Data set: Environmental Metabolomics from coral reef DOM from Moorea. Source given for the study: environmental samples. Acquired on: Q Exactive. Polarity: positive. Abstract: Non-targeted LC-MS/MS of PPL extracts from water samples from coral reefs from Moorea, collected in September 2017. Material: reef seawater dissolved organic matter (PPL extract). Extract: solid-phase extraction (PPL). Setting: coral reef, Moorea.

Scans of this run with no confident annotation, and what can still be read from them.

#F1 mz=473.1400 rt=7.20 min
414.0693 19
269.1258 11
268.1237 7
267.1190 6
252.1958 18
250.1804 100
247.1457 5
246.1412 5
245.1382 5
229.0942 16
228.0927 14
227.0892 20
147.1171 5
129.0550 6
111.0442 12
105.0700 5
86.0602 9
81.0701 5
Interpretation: By mass alone: 147.1171 C11H15+, 129.0550 C6H9O3+, 111.0442 C6H7O2+, 86.0602 C4H8NO+.

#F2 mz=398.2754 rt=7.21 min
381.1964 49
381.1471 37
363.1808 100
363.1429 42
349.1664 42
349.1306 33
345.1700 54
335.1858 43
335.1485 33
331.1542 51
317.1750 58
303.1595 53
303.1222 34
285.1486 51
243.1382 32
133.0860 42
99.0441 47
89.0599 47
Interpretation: The ion is C18H40NO8+. A better scan would help confirm this. Some main peaks are unassigned, so the spectrum may be mixed.

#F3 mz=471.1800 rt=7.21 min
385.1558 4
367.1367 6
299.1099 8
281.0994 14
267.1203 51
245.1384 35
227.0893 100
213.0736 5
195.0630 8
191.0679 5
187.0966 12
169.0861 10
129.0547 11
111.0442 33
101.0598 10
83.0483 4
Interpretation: By mass alone: 129.0547 C6H9O3+, 111.0442 C6H7O2+, 101.0598 C5H9O2+.

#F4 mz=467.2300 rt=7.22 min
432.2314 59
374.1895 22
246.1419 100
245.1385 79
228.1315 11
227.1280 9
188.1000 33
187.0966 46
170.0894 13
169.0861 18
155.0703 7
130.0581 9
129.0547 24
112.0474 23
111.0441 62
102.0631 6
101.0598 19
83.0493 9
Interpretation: By mass alone: 155.0703 C8H11O3+, 129.0547 C6H9O3+, 111.0441 C6H7O2+, 101.0598 C5H9O2+, 83.0493 C5H7O+.

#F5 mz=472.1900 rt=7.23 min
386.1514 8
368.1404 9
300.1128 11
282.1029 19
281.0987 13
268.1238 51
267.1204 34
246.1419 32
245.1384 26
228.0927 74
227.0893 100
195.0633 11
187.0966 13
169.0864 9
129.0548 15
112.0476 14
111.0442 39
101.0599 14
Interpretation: Best ion formula, uncertain: C22H31O11+. The selected precursor is its M+1 isotope peak.

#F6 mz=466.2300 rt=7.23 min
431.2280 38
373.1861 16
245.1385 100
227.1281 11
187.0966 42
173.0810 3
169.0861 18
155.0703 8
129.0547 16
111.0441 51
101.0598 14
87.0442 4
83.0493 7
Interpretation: Fragment formulas: 245.1385 C12H21O5+, 111.0441 C6H7O2+. Best ion formula, uncertain: C20H36NO11+. Estimated probability 0.68.
Ranked candidates for C20H32O11 [M+NH4]+: CC(O)CC(=O)OC(C)CC(=O)OC(C)CC(=O)OC(C)CC(=O)OC(C)CC(=O)O (36%); not listed (64%)

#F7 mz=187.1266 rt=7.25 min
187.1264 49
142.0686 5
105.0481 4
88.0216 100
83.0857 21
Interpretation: Fragment formulas: 88.0216 C3H6NS+, 83.0857 C6H11+. Likely 3-cyclohexyl-1,1-dimethylthiourea, CN(C)C(=S)NC1CCCCC1 (C9H18N2S, [M+H]+). Estimated probability 0.76.
Ranked candidates for C9H18N2S [M+H]+: 3-cyclohexyl-1,1-dimethylthiourea, CN(C)C(=S)NC1CCCCC1 (76%); not listed (24%)

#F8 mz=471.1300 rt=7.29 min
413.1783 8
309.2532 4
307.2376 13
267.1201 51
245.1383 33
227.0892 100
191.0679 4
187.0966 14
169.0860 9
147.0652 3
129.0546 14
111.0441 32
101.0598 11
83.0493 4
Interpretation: By mass alone: 129.0546 C6H9O3+, 111.0441 C6H7O2+, 101.0598 C5H9O2+. Tentative formulas, best first: C22H25ClN2NaO6+ (score 0.09, explains 86%).

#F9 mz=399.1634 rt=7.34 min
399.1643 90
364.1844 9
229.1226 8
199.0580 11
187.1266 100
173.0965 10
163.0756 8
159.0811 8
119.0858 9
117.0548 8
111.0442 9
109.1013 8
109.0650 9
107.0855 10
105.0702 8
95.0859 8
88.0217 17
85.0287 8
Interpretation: The ion is C17H28NaO9+. A better scan would help confirm this. Some main peaks are unassigned, so the spectrum may be mixed.

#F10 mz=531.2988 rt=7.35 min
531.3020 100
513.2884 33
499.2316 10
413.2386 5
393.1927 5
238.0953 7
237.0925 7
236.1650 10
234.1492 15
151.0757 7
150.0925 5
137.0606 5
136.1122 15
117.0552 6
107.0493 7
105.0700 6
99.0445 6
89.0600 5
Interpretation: Neutral losses: H2O to 513.2884. By mass alone: 151.0757 C9H11O2+, 136.1122 C9H14N+, 107.0493 C7H7O+, 105.0700 C8H9+, 99.0445 C5H7O2+. Tentative formulas, best first: C30H44ClN2O4+ (score 0.19, explains 83%).

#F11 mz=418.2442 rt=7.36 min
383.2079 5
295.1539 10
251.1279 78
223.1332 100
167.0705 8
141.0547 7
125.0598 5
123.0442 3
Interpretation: Peaks explained: 223.1332 C13H19O3+, 167.0705 C9H11O3+, 141.0547 C7H9O3+. Ion C20H36NO8+, likely [M+NH4]+ of C20H32O8; structure open. Estimated probability 0.88.

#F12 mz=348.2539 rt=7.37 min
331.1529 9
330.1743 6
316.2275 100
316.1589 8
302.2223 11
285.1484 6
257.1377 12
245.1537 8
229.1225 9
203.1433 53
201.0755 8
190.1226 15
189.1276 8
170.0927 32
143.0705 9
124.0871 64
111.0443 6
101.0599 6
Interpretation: Neutral losses: CH4O to 316.2275. Fragment formulas: 316.2275 C20H30NO2+, 245.1537 C16H21O2+, 203.1433 C14H19O+, 190.1226 C12H16NO+, 189.1276 C13H17O+, 143.0705 C7H11O3+. Best ion formula, uncertain: C21H34NO3+. Estimated probability 0.82.

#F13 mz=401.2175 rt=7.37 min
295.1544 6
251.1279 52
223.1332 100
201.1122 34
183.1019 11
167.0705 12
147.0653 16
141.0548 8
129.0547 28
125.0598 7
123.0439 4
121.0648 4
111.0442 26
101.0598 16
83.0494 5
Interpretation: Tentatively (AA-BD)2 cylic, O=C1CCCCC(=O)OCCCCOC(=O)CCCCC(=O)OCCCCO1 or a related isomer (C20H32O8, [M+H]+). Estimated probability 0.55.
Ranked candidates: (AA-BD)2 cylic, O=C1CCCCC(=O)OCCCCOC(=O)CCCCC(=O)OCCCCO1 as [M+H]+ (18%); (AA-BD)2 linear, O=C(O)CCCCC(=O)OCCCCOC(=O)CCCCC(=O)OCCCCO as [M+H-H2O]+ (3%); not listed (79%)

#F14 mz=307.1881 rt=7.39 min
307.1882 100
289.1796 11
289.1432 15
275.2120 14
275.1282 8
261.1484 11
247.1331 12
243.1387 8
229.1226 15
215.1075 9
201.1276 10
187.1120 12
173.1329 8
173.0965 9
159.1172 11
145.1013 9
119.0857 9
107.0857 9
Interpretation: The ion is C16H28NaO4+. This ion alone may not settle the call. Estimated probability 0.97.

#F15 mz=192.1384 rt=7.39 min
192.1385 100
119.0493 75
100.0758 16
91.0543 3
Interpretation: Fragment formulas: 119.0493 C8H7O+, 100.0758 C5H10NO+. [M+H]+ of C12H17NO; best candidate, uncertain: DEET, CCN(CC)C(=O)c1cccc(C)c1. Class: Benzene and substituted derivatives. Estimated probability 0.52.
Ranked candidates for C12H17NO [M+H]+: DEET, CCN(CC)C(=O)c1cccc(C)c1 (52%); not listed (48%)
